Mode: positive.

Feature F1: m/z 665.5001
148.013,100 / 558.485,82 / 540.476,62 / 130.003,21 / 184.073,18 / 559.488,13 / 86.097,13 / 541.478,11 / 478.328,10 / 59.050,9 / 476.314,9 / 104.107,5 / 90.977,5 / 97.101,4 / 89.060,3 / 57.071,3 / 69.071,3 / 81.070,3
Likely formula C36H71N2O5P ([M+Na]+, ion C36H71N2NaO5P+). Another ion of the same compound would help confirm this. (p = 0.81). Retention 64.1 min.
Peaks:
59.050 = C3H7O+
86.097 = C5H12N+
104.107 = C5H14NO+
148.013 = C2H8NNaO3P+
540.476 = C34H63NNaO2+ (C2H8NO3P lost)

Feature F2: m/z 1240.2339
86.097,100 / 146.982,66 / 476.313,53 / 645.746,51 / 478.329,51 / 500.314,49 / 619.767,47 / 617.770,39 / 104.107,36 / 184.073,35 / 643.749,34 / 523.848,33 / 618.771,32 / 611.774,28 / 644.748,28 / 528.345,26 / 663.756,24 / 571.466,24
Fragments with one fitting formula: 104.107 C5H14NO+, 86.097 C5H12N+. Commonly read as 104.107 (choline), though other structures fit. Retention 64.1 min.

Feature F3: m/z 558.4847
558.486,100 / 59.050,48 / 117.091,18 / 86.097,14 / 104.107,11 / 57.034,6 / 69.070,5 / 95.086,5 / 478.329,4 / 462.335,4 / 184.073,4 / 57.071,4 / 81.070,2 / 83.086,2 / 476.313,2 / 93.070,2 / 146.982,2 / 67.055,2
Fragments with one fitting formula: 117.091 C6H13O2+, 104.107 C5H14NO+, 95.086 C7H11+, 86.097 C5H12N+, 81.070 C6H9+, 69.070 C5H9+, 57.071 C4H9+, 57.034 C3H5O+. Commonly read as 104.107 (choline), though other structures fit. Retention 64.1 min.

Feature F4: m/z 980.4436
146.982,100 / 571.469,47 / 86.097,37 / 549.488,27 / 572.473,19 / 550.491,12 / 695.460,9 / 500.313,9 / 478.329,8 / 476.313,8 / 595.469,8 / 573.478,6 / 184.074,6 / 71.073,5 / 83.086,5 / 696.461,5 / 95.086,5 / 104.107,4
Fragments with one fitting formula: 86.097 C5H12N+, 83.086 C6H11+. Retention 64.1 min.

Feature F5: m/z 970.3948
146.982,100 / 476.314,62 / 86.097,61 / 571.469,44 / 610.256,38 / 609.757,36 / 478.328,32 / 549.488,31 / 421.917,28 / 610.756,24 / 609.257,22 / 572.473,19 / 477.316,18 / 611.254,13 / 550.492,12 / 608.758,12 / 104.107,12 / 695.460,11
Fragments with one fitting formula: 104.107 C5H14NO+, 86.097 C5H12N+. Retention 64.2 min.

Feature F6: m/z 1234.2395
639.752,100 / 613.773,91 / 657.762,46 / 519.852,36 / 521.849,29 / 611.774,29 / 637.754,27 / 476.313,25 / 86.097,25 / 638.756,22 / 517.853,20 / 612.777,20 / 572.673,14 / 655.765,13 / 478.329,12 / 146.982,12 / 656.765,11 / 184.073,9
Fragments with one fitting formula: 86.097 C5H12N+. Retention 64.3 min.

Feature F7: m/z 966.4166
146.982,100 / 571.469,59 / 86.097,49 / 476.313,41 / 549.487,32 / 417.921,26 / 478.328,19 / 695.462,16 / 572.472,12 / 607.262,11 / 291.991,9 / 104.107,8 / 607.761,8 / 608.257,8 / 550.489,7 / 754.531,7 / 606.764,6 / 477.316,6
Fragments with one fitting formula: 104.107 C5H14NO+, 86.097 C5H12N+. Retention 64.3 min.

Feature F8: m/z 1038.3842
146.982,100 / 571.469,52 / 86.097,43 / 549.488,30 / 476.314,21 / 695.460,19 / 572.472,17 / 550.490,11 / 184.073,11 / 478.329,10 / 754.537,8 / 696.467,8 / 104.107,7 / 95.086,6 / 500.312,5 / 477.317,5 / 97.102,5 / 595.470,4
Fragments with one fitting formula: 104.107 C5H14NO+, 95.086 C7H11+, 86.097 C5H12N+. Retention 64.4 min.

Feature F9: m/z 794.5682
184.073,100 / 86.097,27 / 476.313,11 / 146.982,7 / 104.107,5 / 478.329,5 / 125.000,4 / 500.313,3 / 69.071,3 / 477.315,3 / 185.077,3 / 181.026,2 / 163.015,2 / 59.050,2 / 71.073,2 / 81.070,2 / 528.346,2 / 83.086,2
Tentative composition C45H81NO8P+. Retention 64.5 min.
Peaks:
86.097 = C5H12N+
104.107 = C5H14NO+
125.000 = C2H6O4P+
184.073 = C5H15NO4P+
476.313 = C24H47NO6P+
478.329 = C24H49NO6P+

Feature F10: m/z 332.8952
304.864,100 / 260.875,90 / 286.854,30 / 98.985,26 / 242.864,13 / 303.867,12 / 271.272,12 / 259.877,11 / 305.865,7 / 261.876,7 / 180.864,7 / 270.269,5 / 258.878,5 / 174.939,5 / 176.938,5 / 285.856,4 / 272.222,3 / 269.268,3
Likely inorganic or metal-containing ion. (p = 0.80). Retention 64.6 min.

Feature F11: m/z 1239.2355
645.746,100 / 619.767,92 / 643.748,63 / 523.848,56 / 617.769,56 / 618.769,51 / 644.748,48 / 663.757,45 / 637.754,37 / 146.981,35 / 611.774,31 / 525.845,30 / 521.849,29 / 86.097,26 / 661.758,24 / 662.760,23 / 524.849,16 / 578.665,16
Fragments with one fitting formula: 86.097 C5H12N+. Retention 64.7 min.

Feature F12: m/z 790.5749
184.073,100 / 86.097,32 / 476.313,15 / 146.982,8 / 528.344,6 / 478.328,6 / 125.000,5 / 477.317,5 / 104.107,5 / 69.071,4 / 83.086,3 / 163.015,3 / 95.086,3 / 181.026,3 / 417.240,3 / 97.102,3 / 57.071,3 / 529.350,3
Probably PC O-38:7, C46H80NO7P, as [M+H]+. (p = 0.89). Retention 64.8 min.
Peaks:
86.097 = C5H12N+
104.107 = C5H14NO+
125.000 = C2H6O4P+
184.073 = C5H15NO4P+

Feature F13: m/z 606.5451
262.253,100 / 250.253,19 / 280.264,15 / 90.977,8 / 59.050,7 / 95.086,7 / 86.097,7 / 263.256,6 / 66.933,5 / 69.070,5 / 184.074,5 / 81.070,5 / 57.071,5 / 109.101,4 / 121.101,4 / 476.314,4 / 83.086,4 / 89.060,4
Likely formula C38H71NO4 ([M+H]+, ion C38H72NO4+). (p = 0.91). Retention 64.9 min.
Peaks:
57.071 = C4H9+
59.050 = C3H7O+
69.070 = C5H9+
81.070 = C6H9+
86.097 = C5H12N+
95.086 = C7H11+
109.101 = C8H13+
250.253 = C17H32N+
262.253 = C18H32N+
280.264 = C18H34NO+

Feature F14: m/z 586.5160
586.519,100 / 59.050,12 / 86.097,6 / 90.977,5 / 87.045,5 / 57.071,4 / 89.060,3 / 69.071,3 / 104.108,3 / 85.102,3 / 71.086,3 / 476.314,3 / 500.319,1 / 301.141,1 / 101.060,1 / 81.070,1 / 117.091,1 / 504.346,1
Fragments with one fitting formula: 117.091 C6H13O2+, 104.108 C5H14NO+, 101.060 C5H9O2+, 89.060 C4H9O2+, 87.045 C4H7O2+, 86.097 C5H12N+, 85.102 C6H13+, 81.070 C6H9+, 71.086 C5H11+, 69.071 C5H9+, 57.071 C4H9+. Commonly read as 104.108 (choline), 89.060 (polyethylene glycol unit), though other structures fit. Retention 65.1 min.

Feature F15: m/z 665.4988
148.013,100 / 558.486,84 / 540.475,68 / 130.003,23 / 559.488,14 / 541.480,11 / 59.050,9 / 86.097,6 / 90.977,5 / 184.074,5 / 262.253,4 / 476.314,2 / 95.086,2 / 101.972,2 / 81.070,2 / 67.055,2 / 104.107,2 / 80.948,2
Likely formula C36H71N2O5P ([M+Na]+, ion C36H71N2NaO5P+). Another ion of the same compound would help confirm this. (p = 0.82). Retention 65.2 min.
Peaks:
59.050 = C3H7O+
86.097 = C5H12N+
148.013 = C2H8NNaO3P+
540.475 = C34H63NNaO2+ (C2H8NO3P lost)

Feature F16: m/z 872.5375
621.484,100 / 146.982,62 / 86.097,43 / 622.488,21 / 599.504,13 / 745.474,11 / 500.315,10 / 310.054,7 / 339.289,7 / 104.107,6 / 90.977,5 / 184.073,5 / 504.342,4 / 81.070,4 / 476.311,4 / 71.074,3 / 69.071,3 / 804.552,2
Fragments with one fitting formula: 104.107 C5H14NO+, 86.097 C5H12N+. Retention 65.3 min.

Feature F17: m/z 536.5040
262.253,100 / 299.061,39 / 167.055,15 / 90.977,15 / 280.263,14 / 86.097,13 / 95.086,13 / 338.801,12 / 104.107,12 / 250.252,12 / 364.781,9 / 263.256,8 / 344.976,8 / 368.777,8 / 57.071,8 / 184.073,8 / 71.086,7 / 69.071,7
The ion is C34H66NO3+. Retention 65.3 min.

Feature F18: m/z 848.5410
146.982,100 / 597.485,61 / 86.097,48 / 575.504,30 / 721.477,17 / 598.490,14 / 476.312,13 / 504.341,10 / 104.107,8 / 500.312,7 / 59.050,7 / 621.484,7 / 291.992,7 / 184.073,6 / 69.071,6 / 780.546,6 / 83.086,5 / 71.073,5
Fragments with one fitting formula: 104.107 C5H14NO+, 86.097 C5H12N+, 83.086 C6H11+, 69.071 C5H9+, 59.050 C3H7O+. Retention 65.6 min.

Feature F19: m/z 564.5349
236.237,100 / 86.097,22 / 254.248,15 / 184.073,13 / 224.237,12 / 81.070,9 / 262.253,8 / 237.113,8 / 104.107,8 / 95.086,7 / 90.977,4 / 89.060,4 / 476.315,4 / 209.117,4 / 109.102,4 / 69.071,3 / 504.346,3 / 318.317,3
A weak lead: Cer 36:2;O2, C36H69NO3, [M+H]+. (p = 0.50). Retention 65.6 min.
Peaks:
81.070 = C6H9+
86.097 = C5H12N+
95.086 = C7H11+
104.107 = C5H14NO+
224.237 = C15H30N+
236.237 = C16H30N+
254.248 = C16H32NO+
262.253 = C18H32N+

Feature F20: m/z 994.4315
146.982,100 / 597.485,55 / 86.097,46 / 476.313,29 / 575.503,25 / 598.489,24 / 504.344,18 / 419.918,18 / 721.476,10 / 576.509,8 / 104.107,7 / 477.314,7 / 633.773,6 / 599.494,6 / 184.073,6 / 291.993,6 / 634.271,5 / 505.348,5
Fragments with one fitting formula: 104.107 C5H14NO+, 86.097 C5H12N+. Retention 65.6 min.

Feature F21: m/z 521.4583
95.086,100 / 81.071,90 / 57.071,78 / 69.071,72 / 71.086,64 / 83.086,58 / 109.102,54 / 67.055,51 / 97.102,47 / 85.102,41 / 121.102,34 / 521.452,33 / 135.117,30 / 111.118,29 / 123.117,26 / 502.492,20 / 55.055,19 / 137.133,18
Fragments with one fitting formula: 137.133 C10H17+, 135.117 C10H15+, 123.117 C9H15+, 121.102 C9H13+, 111.118 C8H15+, 109.102 C8H13+, 97.102 C7H13+, 95.086 C7H11+. Retention 65.9 min.

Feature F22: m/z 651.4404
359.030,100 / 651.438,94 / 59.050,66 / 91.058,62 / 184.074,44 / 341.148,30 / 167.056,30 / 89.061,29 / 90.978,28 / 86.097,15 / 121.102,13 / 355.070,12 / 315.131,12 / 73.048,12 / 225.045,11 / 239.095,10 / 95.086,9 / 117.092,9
Fragments with one fitting formula: 121.102 C9H13+, 117.092 C6H13O2+, 89.061 C4H9O2+. Commonly read as 89.061 (polyethylene glycol unit), though other structures fit. Retention 65.9 min.

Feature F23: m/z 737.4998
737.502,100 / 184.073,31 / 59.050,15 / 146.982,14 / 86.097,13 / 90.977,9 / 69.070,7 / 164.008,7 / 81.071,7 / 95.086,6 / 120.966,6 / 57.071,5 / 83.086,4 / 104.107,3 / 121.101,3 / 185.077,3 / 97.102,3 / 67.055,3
Fragments with one fitting formula: 121.101 C9H13+, 104.107 C5H14NO+, 97.102 C7H13+, 95.086 C7H11+, 86.097 C5H12N+, 83.086 C6H11+, 81.071 C6H9+, 69.070 C5H9+, 67.055 C5H7+, 57.071 C4H9+. Retention 65.9 min.

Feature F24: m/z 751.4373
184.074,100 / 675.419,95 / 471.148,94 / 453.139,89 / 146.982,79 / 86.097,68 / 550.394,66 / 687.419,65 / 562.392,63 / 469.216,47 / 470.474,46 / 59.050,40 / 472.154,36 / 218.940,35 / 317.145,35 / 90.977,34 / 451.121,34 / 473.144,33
Fragments with one fitting formula: 86.097 C5H12N+, 59.050 C3H7O+. Retention 66.0 min.

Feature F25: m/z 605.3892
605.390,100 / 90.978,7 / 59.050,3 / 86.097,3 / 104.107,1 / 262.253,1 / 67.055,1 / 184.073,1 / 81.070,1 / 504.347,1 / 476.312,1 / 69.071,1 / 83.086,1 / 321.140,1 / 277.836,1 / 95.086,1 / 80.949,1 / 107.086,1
Fragments with one fitting formula: 107.086 C8H11+, 104.107 C5H14NO+, 95.086 C7H11+, 86.097 C5H12N+, 83.086 C6H11+, 81.070 C6H9+. Commonly read as 104.107 (choline), though other structures fit. Retention 66.0 min.

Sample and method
Sample origin: Bathymodiolus puteoserpentis
MS platform: Q Exactive
Preparation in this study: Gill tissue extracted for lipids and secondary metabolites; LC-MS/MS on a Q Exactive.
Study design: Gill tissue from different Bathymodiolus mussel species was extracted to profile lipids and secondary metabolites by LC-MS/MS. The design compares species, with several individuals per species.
Material: gill tissue
Title: Bathymodiolus comp
MassIVE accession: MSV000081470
